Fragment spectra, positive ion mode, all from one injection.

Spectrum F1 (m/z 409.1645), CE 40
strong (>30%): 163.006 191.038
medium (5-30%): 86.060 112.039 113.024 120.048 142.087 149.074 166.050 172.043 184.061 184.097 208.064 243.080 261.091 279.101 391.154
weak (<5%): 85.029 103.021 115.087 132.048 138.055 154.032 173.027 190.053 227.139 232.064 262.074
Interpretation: Formula candidates: C16H29N2O8S+ (score 0.83, explains 100%). If right, neutral C16H28N2O8S, [M+H]+. Under C16H29N2O8S+: main product ions: 391.154 C16H27N2O7S+, 279.101 C10H19N2O5S+, 261.091 C10H17N2O4S+, 243.080 C10H15N2O3S+, 232.064 C9H14NO4S+, 208.064 C7H14NO4S+, 191.038 C7H11O4S+, 184.097 C9H14NO3+, 184.061 C8H10NO4+, 173.027 C7H9O3S+, 172.043 C7H10NO2S+, 166.050 C8H8NO3+, 163.006 C5H7O4S+, 149.074 C5H13N2OS+, 142.087 C7H12NO2+, 132.048 C5H10NOS+, 120.048 C4H10NOS+, 113.024 C5H5O3+, 112.039 C5H6NO2+, 86.060 C4H8NO+.

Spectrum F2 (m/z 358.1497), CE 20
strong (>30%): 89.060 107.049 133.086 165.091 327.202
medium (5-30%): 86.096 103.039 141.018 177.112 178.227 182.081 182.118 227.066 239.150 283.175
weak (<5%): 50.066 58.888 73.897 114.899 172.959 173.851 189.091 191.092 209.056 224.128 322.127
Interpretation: C16H24NO8+; most likely C16H20O8 as [M+NH4]+. No structure assigned.
Peaks:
- 182.118: C10H16NO2+
- 182.081: C9H12NO3+
- 177.112: C8H17O4+
- 165.091: C10H13O2+
- 141.018: C6H5O4+
- 133.086: C6H13O3+
- 107.049: C7H7O+
- 103.039: C4H7O3+
- 89.060: C4H9O2+
Chance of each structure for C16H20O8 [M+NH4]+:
- CC(=O)CCc1ccc(OC2OC(C(=O)O)C(O)C(O)C2O)cc1 (in silico), p=0.20
- other, p=0.80

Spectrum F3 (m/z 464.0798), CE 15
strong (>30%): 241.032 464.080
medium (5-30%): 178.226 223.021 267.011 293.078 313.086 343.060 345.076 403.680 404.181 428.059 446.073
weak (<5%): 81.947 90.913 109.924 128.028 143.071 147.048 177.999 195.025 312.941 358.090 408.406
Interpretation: C16H22N3O9S2+; most likely C16H21N3O9S2 as [M+H]+. No structure assigned. This scan alone may not settle the call.
Peaks:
- 464.080: precursor
- 428.059: C16H18N3O7S2+
- 358.090: C14H20N3O4S2+
- 345.076: C13H17N2O7S+
- 343.060: C13H15N2O7S+
- 313.086: C13H17N2O5S+
- 147.048: C6H11O2S+
- 143.071: C7H11O3+
- 128.028: C4H6N3S+

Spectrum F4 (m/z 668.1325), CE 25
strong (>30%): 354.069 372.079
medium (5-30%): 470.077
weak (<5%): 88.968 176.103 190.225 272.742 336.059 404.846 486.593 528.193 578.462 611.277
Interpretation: Formula candidates: C25H34NO16S2+ (score 0.82, explains 62%). Under C25H34NO16S2+: fragment formulas: 470.077 C15H20NO16+, 372.079 C12H22NO8S2+, 354.069 C12H20NO7S2+, 336.059 C8H18NO11S+.

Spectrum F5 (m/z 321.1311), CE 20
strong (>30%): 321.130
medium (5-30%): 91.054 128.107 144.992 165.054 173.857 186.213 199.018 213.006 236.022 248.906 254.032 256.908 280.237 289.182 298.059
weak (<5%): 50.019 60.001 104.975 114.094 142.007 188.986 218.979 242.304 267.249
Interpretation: Fragments with one fitting formula: 128.107 C7H14NO+, 91.054 C7H7+. Commonly read as 91.054 (benzyl or tropylium), though other structures fit.

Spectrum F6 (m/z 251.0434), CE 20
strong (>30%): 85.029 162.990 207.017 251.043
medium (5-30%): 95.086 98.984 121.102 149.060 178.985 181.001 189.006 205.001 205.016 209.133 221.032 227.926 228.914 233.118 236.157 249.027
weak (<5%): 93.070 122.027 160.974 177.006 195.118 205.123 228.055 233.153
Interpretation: Mass differences fit CH2O to 221.032, C2H6O to 205.001. Fragments with one fitting formula: 85.029 C4H5O2+.

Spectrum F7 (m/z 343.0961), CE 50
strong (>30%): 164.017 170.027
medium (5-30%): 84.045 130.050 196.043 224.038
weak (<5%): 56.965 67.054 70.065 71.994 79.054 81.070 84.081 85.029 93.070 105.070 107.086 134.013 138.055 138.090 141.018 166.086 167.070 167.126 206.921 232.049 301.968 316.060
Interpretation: C14H19N2O6S+; most likely C14H18N2O6S as [M+H]+. No structure assigned.
Peaks:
- 224.038: C10H10NO3S+
- 196.043: C9H10NO2S+
- 170.027: C7H8NO2S+
- 167.070: C9H11O3+
- 164.017: C8H6NOS+
- 130.050: C5H8NO3+
- 93.070: C7H9+
- 85.029: C4H5O2+
- 84.081: C5H10N+
- 84.045: C4H6NO+
- 79.054: C6H7+

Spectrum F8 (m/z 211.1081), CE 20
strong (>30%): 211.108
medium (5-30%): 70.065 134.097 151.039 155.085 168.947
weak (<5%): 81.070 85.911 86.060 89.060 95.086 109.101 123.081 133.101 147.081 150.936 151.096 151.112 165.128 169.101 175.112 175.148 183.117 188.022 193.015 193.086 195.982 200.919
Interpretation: Best ion formula, uncertain: C10H15N2O3+.

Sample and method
Study organism: Homo sapiens
Project: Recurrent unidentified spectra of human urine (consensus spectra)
